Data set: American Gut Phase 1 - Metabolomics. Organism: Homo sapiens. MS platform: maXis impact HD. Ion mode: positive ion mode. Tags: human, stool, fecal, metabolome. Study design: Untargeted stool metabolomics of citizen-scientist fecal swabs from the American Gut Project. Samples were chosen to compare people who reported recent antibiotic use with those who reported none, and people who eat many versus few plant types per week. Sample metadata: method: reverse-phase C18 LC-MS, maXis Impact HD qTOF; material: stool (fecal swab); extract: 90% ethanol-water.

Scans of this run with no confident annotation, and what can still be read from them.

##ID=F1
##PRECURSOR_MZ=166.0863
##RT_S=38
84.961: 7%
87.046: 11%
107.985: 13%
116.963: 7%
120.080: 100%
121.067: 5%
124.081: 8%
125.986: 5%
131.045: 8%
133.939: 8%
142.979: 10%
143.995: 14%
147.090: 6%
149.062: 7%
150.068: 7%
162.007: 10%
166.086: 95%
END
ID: Likely formula C9H11NO2 ([M+H]+, ion C9H12NO2+).
Ranked candidates: Phenylalanine, NC(Cc1ccccc1)C(=O)O as [M+H]+ (25%); Cinnamic acid, O=C(O)C=Cc1ccccc1 as [M+NH4]+ (4%); not listed (71%)
Fragment ions: m/z 120.080 C8H10N+; m/z 166.086 C9H12NO2+ (precursor)

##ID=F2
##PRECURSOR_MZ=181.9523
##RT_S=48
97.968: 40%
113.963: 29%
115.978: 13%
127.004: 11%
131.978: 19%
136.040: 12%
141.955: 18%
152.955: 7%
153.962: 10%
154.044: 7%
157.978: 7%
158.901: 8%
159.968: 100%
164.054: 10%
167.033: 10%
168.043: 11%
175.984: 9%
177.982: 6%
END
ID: Reads as inorganic or metal-containing ion.

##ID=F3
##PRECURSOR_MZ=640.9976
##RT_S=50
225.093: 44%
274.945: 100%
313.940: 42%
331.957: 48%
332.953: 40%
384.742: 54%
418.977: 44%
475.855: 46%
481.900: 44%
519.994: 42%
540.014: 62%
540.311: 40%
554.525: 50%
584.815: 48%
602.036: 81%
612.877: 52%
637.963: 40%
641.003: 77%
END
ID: Reads as inorganic or metal-containing ion.

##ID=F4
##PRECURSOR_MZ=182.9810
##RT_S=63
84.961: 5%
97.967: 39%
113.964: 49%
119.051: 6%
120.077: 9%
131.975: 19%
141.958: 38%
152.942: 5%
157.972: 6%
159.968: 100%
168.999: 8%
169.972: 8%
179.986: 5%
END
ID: Reads as inorganic or metal-containing ion.

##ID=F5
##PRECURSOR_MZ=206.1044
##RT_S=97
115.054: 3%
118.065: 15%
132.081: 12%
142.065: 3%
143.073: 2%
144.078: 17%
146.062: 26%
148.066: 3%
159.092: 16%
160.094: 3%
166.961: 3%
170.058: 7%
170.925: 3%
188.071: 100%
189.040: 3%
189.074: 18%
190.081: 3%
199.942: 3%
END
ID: By mass alone: 159.092 C10H11N2+, 132.081 C9H10N+. No formula scored well. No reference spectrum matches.

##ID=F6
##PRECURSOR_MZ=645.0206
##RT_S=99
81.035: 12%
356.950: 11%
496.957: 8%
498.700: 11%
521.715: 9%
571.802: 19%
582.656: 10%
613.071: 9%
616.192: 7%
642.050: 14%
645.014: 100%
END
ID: Reads as inorganic or metal-containing ion.

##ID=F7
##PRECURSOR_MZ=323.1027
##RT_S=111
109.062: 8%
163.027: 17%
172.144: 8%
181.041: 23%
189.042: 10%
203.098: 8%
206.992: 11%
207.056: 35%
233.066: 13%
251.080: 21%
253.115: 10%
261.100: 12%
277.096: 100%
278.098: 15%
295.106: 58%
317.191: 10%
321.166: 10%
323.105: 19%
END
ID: Ion formula probably C18H15N2O4+. A better scan would help confirm this.
Fragment ions: m/z 163.027 C8H5NO3+•; m/z 207.056 C13H7N2O+; m/z 251.080 C15H11N2O2+; m/z 277.096 C17H13N2O2+; m/z 295.106 C17H15N2O3+; m/z 323.105 C18H15N2O4+ (precursor)

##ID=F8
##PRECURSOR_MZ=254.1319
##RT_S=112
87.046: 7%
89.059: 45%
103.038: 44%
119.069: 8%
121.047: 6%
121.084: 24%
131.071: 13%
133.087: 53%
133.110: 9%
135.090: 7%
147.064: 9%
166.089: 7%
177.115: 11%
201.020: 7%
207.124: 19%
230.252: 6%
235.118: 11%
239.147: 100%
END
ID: By mass alone: 103.038 C4H7O3+, 89.059 C4H9O2+. No formula scored well. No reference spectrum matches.

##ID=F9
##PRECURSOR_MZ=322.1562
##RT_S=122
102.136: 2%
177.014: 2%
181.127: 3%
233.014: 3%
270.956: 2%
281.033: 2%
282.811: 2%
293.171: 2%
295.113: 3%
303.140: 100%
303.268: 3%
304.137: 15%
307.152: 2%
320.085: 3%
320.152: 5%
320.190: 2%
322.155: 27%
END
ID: Ion formula probably C19H20N3O2+. A better scan would help confirm this.

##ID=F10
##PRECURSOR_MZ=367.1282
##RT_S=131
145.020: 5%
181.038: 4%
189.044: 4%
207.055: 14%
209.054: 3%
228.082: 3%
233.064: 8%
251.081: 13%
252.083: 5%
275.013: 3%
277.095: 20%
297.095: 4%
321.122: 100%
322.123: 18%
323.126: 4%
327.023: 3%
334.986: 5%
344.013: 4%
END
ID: Ion formula probably C20H19N2O5+. A better scan would help confirm this.
Fragment ions: m/z 207.055 C13H7N2O+; m/z 251.081 C15H11N2O2+; m/z 277.095 C17H13N2O2+; m/z 321.122 C19H17N2O3+

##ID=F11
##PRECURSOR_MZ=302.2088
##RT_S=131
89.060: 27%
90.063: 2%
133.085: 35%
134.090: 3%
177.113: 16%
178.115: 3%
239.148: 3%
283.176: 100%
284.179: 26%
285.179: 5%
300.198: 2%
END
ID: Ion formula probably C14H28N3O4+. A better scan would help confirm this. Much of the strong signal is not assigned to this ion.

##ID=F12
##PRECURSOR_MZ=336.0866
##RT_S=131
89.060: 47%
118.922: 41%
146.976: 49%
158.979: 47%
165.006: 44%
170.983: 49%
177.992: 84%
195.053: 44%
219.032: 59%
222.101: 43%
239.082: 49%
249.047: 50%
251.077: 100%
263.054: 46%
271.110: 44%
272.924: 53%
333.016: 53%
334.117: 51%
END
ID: By mass alone: 89.060 C4H9O2+. No formula scored well. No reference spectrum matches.

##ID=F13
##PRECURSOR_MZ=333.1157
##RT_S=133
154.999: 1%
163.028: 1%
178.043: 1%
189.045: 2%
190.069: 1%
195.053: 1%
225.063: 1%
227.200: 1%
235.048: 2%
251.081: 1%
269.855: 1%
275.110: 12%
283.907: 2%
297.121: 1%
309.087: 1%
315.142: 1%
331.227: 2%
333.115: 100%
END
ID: Ion formula probably C12H22NaO9+. A better scan would help confirm this.

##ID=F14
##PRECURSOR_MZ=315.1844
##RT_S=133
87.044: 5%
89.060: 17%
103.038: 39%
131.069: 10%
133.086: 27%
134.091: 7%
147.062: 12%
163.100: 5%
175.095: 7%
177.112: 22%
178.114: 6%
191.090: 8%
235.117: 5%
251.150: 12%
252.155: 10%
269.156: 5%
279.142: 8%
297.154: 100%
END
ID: Probably not a sample metabolite as such: magnesium adduct ion, MgC15H31O3S+.

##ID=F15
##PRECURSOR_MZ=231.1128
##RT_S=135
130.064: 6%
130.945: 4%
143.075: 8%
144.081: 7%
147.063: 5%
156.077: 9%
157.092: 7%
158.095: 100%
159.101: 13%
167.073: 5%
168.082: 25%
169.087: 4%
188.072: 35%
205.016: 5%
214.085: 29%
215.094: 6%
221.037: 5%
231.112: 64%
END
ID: The ion is C13H15N2O2+. A better scan would help confirm this.

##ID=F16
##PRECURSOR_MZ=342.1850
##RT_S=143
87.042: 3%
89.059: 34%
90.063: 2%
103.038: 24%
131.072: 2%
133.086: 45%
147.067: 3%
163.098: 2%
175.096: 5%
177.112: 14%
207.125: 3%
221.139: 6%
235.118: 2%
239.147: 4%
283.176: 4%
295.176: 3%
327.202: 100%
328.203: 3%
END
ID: Probably not a sample metabolite as such: magnesium adduct ion, MgC18H28N3S+.

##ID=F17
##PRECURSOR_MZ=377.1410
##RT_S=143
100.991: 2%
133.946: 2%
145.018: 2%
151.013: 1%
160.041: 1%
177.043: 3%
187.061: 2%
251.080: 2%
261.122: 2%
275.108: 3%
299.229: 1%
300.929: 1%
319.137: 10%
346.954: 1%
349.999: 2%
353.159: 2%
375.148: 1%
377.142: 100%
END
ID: Ion formula probably C14H26NaO10+. A better scan would help confirm this.

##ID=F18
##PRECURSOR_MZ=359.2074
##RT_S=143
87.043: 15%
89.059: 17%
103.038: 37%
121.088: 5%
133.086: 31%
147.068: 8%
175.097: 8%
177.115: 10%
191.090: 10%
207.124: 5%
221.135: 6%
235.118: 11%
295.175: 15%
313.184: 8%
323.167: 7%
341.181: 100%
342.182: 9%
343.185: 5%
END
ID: Probably not a sample metabolite as such: magnesium adduct ion, MgC17H35O4S+.

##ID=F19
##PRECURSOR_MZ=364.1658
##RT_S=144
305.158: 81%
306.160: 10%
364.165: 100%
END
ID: Ion formula probably C21H22N3O3+. A better scan would help confirm this.

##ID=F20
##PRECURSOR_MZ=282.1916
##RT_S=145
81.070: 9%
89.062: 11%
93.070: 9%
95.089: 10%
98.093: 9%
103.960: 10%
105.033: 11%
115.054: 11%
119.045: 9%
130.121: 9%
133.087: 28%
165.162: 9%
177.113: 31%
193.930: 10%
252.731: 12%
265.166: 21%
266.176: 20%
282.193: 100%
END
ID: By mass alone: 81.070 C6H9+. No formula scored well. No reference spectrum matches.

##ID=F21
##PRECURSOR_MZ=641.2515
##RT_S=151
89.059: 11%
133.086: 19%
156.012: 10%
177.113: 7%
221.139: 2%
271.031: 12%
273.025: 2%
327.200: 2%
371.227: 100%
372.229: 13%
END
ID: By mass alone: 89.059 C4H9O2+. No formula scored well. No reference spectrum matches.

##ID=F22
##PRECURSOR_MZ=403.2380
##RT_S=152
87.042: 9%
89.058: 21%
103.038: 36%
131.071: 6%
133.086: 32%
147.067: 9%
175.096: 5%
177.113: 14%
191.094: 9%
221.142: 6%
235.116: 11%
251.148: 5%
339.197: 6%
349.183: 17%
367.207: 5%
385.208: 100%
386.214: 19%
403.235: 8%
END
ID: Probably not a sample metabolite as such: magnesium adduct ion, MgC14H36N4O6Na+.

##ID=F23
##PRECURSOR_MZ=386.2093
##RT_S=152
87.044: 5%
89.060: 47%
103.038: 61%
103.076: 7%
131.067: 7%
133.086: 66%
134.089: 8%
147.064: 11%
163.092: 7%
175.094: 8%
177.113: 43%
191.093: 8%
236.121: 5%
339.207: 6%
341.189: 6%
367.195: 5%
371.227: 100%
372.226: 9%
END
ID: Probably not a sample metabolite as such: magnesium adduct ion, MgC13H34N2O9+.

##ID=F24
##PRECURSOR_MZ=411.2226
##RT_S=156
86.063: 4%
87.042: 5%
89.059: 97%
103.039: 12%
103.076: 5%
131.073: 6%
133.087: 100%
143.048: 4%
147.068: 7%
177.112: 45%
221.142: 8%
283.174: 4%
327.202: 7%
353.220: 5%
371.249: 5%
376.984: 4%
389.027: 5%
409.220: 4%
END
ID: Ion formula probably C18H35O10+. A better scan would help confirm this.
Fragment ions: m/z 89.059 C4H9O2+; m/z 103.039 C4H7O3+; m/z 103.076 C5H11O2+; m/z 177.112 C8H17O4+; m/z 283.174 C12H27O7+; m/z 327.202 C14H31O8+

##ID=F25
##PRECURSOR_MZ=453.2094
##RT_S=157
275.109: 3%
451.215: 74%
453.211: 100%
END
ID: The ion is C18H38KO10+. This ion alone may not settle the call.
